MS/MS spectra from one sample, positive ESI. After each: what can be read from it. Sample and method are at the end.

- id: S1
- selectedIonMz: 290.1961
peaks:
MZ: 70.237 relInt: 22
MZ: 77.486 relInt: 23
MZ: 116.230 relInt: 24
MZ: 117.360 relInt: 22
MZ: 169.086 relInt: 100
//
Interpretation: Best ion formula, uncertain: C14H28NO5+. A better scan would help confirm this. Much of the strong signal is not assigned to this ion. The spectrum may be mixed. Eluted at 488 s. CE 30.

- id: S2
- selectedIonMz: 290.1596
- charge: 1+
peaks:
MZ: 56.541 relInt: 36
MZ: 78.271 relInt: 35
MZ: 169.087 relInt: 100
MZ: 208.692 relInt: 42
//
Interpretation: Ion formula C13H24NO6+; adduct and structure open. A better scan would help confirm this. Much of the strong signal is not assigned to this ion. Eluted at 486 s. CE 30.

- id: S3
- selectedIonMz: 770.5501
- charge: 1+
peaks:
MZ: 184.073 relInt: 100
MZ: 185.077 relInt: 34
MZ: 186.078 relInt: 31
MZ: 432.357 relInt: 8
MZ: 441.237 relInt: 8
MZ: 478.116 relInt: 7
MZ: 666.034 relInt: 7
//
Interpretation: A weak lead: PC 34:5, C42H74NO8P, [M+NH4]+. What was isolated is the M+1 isotope of that ion. (p = 0.64). Eluted at 487 s. CE 30.

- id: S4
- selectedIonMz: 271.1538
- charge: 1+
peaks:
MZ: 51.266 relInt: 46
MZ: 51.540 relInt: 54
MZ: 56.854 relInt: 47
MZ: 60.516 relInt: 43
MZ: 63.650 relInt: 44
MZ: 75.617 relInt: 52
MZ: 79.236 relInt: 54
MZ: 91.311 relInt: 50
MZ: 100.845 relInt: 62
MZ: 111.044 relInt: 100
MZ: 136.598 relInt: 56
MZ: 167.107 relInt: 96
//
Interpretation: Ion formula C14H23O5+; adduct and structure open. Another ion of the same compound would help confirm this. Much of the strong signal is not assigned to this ion. The spectrum may be mixed. Eluted at 486 s. CE 30.

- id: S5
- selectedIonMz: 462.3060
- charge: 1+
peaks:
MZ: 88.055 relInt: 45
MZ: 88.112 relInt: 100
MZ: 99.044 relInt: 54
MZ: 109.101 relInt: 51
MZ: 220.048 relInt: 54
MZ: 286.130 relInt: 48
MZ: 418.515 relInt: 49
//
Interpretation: Best ion formula, uncertain: C23H44NO8+. Another ion of the same compound would help confirm this. (p = 0.59). Eluted at 485 s. CE 30.
Fragment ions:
m/z 88.112 C5H14N+
m/z 99.044 C5H7O2+
m/z 109.101 C8H13+

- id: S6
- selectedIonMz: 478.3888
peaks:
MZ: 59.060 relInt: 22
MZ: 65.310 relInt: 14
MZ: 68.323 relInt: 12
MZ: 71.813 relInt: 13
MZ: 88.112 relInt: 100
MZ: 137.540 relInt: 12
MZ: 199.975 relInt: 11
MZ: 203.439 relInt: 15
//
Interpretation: Best ion formula, uncertain: C29H52NO4+. Class: Steroids and steroid derivatives. (p = 0.72) The spectrum may be mixed. Eluted at 488 s. CE 30.
Fragment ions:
m/z 88.112 C5H14N+

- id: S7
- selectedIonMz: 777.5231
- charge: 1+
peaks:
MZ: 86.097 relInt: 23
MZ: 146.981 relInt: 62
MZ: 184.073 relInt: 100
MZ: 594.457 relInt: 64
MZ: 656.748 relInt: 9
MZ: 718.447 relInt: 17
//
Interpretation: Ion formula C42H76NNaO8P+; adduct and structure open. Class: Glycerophospholipids. What was isolated is the M+1 isotope of that ion. (p = 0.91). Eluted at 487 s. CE 30.

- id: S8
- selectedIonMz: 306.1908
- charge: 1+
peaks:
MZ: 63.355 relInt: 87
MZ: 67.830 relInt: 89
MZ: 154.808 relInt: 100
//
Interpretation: Ion formula C14H28NO6+; adduct and structure open. A better scan would help confirm this. Much of the strong signal is not assigned to this ion. Eluted at 487 s. CE 30.

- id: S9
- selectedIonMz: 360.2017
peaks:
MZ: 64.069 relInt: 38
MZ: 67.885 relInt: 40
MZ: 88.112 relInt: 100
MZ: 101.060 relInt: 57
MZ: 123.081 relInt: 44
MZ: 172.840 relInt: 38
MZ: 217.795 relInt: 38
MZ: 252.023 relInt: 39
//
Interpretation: Best ion formula, uncertain: C17H30NO7+. A better scan would help confirm this. The spectrum may be mixed. Eluted at 488 s. CE 30.

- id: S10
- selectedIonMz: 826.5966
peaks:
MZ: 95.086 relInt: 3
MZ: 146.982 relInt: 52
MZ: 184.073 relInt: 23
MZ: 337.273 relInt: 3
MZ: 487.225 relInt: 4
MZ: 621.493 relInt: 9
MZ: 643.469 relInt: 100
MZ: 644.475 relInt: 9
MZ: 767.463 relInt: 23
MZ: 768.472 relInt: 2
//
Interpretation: Probably PC 38:4;O, C46H84NO9P, as [M+H]+. A better scan would help confirm this. (p = 0.71) The spectrum may be mixed. Eluted at 487 s. CE 30.
Fragment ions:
m/z 184.073 C5H15NO4P+
m/z 643.469 C36H68O7P+ (C10H17NO2 lost)

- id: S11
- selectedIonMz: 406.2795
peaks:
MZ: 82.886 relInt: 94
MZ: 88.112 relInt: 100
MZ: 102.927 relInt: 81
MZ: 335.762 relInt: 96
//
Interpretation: Best ion formula, uncertain: C20H40NO7+. Another ion of the same compound would help confirm this. Much of the strong signal is not assigned to this ion. The spectrum may be mixed. Eluted at 486 s. CE 30.

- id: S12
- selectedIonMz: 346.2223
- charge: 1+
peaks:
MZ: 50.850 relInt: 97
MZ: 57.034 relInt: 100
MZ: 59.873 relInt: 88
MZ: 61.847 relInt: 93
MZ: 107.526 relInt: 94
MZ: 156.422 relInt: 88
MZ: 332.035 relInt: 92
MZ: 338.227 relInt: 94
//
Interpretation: Best ion formula, uncertain: C17H32NO6+. Much of the strong signal is not assigned to this ion. Eluted at 488 s. CE 30.

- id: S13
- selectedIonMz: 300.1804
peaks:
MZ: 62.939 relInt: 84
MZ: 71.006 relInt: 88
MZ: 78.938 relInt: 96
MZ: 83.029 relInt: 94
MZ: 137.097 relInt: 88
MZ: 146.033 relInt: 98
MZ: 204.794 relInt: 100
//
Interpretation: Best ion formula, uncertain: C15H26NO5+. A better scan would help confirm this. Much of the strong signal is not assigned to this ion. Eluted at 487 s. CE 30.

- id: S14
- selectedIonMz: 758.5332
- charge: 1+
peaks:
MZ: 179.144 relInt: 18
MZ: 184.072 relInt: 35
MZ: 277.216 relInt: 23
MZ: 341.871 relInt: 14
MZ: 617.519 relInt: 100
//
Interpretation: Best ion formula, uncertain: C41H77NO9P+. Eluted at 485 s. CE 30.

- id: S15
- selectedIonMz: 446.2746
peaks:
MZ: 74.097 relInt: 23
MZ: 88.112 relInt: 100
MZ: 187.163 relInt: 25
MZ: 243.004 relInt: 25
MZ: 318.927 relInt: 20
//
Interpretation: Small ions: 88.112 C5H14N+, 74.097 C4H12N+. Eluted at 488 s. CE 30.

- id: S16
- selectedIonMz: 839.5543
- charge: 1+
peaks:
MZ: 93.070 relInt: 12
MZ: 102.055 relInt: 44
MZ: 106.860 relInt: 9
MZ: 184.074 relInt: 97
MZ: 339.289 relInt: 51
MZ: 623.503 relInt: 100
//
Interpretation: Best ion formula, uncertain: C45H80N2O10P+. Another ion of the same compound would help confirm this. (p = 0.53). Eluted at 487 s. CE 30.
Fragment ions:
m/z 93.070 C7H9+
m/z 102.055 C4H8NO2+
m/z 184.074 C5H15NO4P+
m/z 339.289 C21H39O3+
m/z 623.503 C41H67O4+

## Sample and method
Organism: Caenorhabditis elegans
MS platform: Thermo Orbitrap ID-X Tribrid
Method: positive mode lipidomics, C18
Genotype: osm-8(dr170) mutant
Medium: NGM plates with OP50, 51 mM NaCl
Time: day 1 adult
Material: whole worms (day 1 adults)
This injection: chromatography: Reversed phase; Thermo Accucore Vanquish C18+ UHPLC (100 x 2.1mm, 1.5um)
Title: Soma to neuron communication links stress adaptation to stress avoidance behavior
